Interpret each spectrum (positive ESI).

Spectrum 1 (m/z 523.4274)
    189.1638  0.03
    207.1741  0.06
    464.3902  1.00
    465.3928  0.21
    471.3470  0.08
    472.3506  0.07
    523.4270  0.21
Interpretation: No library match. Candidate ion formulas, none certain: C34H55N2O2+ (score 0.25, explains 45%). RT 279 s.

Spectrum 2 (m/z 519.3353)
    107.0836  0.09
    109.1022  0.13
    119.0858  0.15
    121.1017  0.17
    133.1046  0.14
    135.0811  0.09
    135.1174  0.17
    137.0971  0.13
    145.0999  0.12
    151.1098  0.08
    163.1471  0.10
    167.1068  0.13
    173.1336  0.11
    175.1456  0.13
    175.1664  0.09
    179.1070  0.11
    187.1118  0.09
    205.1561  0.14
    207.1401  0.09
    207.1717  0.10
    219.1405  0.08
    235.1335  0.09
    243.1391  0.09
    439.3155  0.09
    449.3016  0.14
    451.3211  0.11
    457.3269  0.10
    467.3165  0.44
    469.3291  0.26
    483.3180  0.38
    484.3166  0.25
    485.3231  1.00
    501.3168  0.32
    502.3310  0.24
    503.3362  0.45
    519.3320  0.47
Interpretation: Best ion formula, uncertain: C30H47O7+. This ion alone may not settle the call. RT 281 s.

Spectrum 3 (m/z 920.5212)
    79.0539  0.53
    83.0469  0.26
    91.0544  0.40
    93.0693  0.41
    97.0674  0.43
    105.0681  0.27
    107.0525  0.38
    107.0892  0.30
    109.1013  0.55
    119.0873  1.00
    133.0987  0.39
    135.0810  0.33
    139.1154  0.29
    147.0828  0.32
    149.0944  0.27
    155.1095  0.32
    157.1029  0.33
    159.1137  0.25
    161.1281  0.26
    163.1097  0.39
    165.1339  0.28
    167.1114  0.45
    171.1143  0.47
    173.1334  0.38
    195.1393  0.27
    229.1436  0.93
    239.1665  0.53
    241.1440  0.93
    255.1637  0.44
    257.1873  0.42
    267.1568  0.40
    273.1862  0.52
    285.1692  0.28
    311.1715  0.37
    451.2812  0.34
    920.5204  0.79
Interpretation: Best ion formula, uncertain: C45H78NO18+. RT 282 s.

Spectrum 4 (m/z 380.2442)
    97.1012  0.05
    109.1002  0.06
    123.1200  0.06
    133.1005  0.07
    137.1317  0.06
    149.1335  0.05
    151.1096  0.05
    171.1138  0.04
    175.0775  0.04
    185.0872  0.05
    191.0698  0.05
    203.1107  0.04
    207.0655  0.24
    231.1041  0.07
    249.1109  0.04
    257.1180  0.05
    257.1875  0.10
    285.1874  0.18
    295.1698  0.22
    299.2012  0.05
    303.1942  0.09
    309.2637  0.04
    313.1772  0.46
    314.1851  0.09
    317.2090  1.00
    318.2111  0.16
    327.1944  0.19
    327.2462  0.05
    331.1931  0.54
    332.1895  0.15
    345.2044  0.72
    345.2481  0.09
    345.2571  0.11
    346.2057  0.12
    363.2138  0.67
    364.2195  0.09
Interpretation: Best ion formula, uncertain: C21H34NO5+. This ion alone may not settle the call. RT 282 s.

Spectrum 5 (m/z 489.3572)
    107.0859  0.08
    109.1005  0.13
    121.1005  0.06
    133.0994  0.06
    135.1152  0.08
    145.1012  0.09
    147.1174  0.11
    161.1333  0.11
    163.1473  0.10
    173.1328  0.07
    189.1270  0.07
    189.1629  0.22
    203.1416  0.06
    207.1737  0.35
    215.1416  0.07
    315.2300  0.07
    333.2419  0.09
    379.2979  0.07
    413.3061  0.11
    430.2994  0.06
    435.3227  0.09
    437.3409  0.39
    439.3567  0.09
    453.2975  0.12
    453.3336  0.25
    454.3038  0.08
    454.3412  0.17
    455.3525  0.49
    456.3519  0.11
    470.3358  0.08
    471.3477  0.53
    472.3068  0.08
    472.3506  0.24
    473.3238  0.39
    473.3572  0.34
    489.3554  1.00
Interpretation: Composition C30H49O5+; not identified further. RT 283 s.

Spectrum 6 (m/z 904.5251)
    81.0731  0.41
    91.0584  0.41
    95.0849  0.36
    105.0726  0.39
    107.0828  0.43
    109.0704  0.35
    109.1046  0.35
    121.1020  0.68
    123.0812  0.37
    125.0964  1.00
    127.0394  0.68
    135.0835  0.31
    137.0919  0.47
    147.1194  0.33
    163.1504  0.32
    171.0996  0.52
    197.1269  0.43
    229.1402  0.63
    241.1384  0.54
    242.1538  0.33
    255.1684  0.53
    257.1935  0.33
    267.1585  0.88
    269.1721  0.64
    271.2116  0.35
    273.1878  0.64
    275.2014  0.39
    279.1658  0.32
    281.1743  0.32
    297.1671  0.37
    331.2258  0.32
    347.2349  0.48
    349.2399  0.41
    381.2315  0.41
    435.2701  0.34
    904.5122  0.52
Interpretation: Best ion formula, uncertain: C45H78NO17+. A better scan would help confirm this. RT 287 s.

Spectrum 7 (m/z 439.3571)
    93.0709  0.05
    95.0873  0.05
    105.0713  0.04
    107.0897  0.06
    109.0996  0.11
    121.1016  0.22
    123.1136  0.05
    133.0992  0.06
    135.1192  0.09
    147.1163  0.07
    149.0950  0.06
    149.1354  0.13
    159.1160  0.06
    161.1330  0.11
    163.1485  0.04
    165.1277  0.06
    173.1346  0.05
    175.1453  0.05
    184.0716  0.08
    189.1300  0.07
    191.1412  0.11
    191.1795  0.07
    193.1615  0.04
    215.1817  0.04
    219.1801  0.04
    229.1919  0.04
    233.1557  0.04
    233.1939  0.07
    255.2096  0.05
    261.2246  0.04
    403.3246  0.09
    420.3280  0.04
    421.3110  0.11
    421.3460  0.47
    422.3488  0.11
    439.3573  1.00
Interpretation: Composition C30H47O2+; not identified further. RT 290 s.

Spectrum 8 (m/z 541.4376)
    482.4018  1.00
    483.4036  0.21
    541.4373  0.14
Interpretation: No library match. Candidate ion formulas, none certain: C34H57N2O3+ (score 0.35, explains 59%). RT 291 s.

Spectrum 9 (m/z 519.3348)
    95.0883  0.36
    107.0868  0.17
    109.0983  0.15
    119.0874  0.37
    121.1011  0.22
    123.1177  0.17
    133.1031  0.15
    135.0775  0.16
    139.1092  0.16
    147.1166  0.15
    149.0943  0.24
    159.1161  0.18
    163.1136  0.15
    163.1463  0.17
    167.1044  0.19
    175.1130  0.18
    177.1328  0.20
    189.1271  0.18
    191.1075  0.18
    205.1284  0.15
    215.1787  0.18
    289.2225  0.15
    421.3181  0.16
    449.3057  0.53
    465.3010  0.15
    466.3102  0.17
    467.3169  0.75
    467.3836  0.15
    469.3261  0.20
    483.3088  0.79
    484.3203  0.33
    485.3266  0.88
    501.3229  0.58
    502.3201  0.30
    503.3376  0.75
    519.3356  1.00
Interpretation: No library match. No formula scored well. Mass differences fit H2O to 501.3229, 3 H2O to 465.3010. Fragments with one fitting formula: 159.1161 C12H15+. RT 291 s.

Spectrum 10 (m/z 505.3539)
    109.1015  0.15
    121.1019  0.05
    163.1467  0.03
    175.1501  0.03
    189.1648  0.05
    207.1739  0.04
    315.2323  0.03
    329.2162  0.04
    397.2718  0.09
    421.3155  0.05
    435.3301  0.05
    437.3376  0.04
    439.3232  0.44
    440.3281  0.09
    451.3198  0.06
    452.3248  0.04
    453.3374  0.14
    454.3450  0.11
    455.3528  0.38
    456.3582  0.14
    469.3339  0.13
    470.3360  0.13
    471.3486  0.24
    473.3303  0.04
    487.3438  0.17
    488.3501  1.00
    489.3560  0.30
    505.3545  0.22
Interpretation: C30H49O6+; most likely C30H48O6 as [M+H]+. No structure assigned. RT 292 s.

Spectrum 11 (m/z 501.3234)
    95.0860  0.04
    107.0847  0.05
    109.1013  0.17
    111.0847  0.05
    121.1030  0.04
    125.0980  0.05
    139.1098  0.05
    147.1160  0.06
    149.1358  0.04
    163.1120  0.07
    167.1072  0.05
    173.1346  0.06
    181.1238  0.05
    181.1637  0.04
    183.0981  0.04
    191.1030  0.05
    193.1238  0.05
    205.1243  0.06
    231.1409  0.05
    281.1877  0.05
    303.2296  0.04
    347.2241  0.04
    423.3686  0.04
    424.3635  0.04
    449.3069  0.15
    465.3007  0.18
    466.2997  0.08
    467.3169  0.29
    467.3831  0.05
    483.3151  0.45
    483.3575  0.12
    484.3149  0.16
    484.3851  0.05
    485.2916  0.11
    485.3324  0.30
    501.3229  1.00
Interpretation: Composition C30H45O6+; not identified further. A better scan would help confirm this. RT 292 s.

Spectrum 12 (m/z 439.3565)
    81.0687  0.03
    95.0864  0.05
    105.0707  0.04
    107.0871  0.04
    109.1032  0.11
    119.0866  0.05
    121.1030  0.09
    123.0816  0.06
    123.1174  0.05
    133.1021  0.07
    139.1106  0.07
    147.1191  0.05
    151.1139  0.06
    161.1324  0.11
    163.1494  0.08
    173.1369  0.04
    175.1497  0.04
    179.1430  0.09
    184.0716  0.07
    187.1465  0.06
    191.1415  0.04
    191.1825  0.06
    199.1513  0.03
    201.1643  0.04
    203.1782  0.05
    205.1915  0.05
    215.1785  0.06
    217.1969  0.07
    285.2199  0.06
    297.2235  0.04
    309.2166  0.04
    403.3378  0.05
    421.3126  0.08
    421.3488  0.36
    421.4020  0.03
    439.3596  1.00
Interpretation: Composition C30H47O2+; not identified further. RT 292 s.

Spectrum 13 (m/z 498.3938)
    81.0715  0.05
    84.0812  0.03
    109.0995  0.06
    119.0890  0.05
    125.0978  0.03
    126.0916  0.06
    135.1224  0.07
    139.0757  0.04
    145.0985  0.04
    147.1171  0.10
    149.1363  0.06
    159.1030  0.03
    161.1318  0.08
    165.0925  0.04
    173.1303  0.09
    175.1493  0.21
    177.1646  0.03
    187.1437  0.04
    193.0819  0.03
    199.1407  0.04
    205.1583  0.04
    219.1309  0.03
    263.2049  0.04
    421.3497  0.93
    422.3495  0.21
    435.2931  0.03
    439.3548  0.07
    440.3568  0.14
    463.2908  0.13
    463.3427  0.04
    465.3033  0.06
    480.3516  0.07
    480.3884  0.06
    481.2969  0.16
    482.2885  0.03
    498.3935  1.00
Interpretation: Best ion formula, uncertain: C32H52NO3+. RT 293 s.

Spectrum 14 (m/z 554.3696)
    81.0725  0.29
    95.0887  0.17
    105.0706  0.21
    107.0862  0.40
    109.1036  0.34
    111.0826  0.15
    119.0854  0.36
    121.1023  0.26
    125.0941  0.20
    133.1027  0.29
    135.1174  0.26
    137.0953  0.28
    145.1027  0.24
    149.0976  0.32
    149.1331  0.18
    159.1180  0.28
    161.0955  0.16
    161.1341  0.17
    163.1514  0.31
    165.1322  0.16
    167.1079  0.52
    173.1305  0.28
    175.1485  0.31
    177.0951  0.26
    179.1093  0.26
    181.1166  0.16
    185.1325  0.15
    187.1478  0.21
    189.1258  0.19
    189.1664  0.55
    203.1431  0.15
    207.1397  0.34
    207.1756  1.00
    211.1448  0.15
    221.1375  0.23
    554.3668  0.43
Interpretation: Best ion formula, uncertain: C30H52NO8+. RT 294 s.

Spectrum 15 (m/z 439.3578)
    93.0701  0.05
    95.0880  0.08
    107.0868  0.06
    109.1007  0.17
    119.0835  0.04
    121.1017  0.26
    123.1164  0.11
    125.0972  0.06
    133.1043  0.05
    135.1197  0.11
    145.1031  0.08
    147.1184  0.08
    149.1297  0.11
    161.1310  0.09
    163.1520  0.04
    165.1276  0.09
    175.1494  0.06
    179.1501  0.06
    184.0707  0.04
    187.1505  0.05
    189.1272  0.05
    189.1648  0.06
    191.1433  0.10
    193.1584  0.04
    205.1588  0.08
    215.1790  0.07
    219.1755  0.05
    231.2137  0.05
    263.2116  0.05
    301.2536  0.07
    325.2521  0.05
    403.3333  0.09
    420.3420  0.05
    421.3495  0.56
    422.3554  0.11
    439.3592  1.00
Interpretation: Composition C30H47O2+; not identified further. RT 295 s.

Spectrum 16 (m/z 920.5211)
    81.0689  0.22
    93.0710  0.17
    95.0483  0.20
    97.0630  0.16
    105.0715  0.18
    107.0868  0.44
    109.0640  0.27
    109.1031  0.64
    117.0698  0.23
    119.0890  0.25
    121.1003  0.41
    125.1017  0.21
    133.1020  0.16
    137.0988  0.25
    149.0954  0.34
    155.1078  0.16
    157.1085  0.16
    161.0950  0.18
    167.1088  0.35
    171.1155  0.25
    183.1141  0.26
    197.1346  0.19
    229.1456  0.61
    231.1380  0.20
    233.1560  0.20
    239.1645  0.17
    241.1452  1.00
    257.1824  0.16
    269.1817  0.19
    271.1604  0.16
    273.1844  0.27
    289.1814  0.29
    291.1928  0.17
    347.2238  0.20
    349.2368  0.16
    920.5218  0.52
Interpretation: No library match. No formula scored well. Fragments with one fitting formula: 117.0698 C9H9+. RT 296 s.

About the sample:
Source given for the study: eudicotyledons
Acquired on: Maxis II q-TOF
Preparation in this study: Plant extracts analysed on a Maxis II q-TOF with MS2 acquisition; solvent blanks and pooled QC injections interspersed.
Project: Various plant parts
